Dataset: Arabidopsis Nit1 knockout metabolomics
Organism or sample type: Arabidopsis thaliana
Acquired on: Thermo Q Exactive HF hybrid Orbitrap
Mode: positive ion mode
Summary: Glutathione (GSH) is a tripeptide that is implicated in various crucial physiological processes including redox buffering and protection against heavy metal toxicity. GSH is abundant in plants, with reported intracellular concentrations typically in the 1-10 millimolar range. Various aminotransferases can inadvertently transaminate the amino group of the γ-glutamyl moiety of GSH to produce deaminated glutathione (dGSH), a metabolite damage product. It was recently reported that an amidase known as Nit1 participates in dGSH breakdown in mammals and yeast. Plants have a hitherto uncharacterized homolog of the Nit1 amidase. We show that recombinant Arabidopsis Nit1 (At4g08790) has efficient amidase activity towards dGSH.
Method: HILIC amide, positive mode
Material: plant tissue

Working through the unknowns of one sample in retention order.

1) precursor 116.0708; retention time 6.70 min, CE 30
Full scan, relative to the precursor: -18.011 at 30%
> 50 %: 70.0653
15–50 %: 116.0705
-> Precursor loses CH2O2 to 70.0653. Likely formula C5H9NO2 ([M+H]+, ion C5H10NO2+). Likely class: Carboxylic acids and derivatives. (p = 0.78).
Candidates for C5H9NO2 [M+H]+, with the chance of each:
- Proline, O=C(O)C1CCCN1 0.36
- something else 0.64

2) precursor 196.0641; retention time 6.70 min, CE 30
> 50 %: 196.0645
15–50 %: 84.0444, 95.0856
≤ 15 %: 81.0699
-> [M+H]+ of C6H13NO4S, probably MES, O=S(=O)(O)CCN1CCOCC1. A better scan would help confirm this. (p = 0.88) The spectrum may be mixed.
Candidates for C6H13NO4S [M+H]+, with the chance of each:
- MES, O=S(=O)(O)CCN1CCOCC1 0.88
- something else 0.12

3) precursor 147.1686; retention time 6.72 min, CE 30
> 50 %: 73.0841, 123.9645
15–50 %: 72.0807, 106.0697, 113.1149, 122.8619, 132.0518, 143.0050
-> Composition C7H20N3+; not identified further. What was isolated is the M+1 isotope of that ion. The spectrum may be mixed.

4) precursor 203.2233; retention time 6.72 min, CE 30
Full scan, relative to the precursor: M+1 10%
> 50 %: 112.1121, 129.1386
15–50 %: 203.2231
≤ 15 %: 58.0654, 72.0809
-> Likely formula C10H26N4 ([M+H]+, ion C10H27N4+). Likely class: Organonitrogen compounds. (p = 1.00).
Candidates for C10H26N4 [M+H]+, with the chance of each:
- Spermine, NCCCNCCCCNCCCN 0.30
- something else 0.70

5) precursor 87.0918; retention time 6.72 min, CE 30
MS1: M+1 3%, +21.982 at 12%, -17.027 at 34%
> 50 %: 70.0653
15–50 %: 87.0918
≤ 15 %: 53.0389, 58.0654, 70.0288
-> Precursor loses NH3 to 70.0653. Tentative composition C4H11N2+. The call may need more than this one scan. (p = 0.76).
Candidates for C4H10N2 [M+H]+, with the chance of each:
- 2-methylprop-1-ene-1,1-diamine, CC(C)=C(N)N 0.08
- 1-imino-2-methylpropan-2-amine, CC(C)(N)C=N 0.03
- but-3-ene-1,1-diamine, C=CCC(N)N 0.03
- 2-(methylideneamino)propan-2-amine, C=NC(C)(C)N 0.03
- something else 0.83

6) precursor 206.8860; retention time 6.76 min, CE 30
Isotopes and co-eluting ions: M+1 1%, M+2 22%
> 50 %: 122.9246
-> Likely inorganic or metal-containing ion. A better scan would help confirm this. (p = 0.78)

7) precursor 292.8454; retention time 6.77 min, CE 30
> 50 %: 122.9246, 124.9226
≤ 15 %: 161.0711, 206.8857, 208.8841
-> Likely inorganic or metal-containing ion. (p = 0.80)

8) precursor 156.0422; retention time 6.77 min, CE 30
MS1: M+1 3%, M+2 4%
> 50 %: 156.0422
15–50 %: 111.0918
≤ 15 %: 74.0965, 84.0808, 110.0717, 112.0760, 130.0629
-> Formula: undetermined. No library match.
